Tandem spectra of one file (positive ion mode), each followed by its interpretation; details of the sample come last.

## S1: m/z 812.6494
474.407	100	C27H57NO3P+
339.317	14
794.688	13
390.317	11
446.389	9
392.350	7
671.660	5
423.432	5
627.610	5	C43H79O2+ loss of C4H12NO5P
418.358	4
421.431	3
475.022	3
364.300	2
Call: Likely formula C47H90NO7P ([M+H]+, ion C47H91NO7P+). Class: Glycerophospholipids. A better scan would help confirm this. (p = 0.92). RT 64.9 min.

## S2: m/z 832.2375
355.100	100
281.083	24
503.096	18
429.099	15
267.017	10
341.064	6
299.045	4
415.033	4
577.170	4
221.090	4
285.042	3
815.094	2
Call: Reads as siloxane background ion. A better scan would help confirm this. (p = 0.93). RT 65.1 min.

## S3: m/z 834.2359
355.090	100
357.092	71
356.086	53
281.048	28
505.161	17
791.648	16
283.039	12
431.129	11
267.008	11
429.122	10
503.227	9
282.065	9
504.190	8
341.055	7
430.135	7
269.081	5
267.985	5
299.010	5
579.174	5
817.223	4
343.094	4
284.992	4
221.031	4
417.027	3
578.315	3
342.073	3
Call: Reads as siloxane background ion. A better scan would help confirm this. (p = 0.93). RT 65.2 min.

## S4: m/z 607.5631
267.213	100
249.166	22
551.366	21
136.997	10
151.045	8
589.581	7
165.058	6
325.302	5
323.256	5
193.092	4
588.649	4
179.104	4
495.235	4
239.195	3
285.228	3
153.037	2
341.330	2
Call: Composition C39H75O4+; not identified further. A better scan would help confirm this. RT 65.2 min.

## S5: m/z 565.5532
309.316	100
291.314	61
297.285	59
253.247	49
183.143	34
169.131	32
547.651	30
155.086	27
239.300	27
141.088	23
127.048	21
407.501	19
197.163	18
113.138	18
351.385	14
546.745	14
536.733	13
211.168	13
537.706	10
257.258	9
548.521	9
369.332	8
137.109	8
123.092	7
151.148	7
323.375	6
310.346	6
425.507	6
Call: Tentative composition C37H73O3+. Much of the strong signal is not assigned to this ion. RT 65.2 min.

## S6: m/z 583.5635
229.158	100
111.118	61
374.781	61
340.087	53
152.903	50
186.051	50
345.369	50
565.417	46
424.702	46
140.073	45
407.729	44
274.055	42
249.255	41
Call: Tentative composition C37H75O4+. RT 65.2 min.

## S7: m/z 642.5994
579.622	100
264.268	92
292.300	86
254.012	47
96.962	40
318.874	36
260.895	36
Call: Tentative composition C39H80NO5+. RT 65.2 min.

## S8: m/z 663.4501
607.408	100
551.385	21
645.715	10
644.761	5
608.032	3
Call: Composition C42H64O4P+; not identified further. A better scan would help confirm this. RT 65.5 min.

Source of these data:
Organism or sample type: Homo sapiens
Mass spectrometer: LTQ Orbitrap Velos
Method: lipidomics, positive mode
Treatment: MERS-CoV delta35 mutant infection
Time: 7 hours
Material: Calu-3 2B4 cells
Dataset: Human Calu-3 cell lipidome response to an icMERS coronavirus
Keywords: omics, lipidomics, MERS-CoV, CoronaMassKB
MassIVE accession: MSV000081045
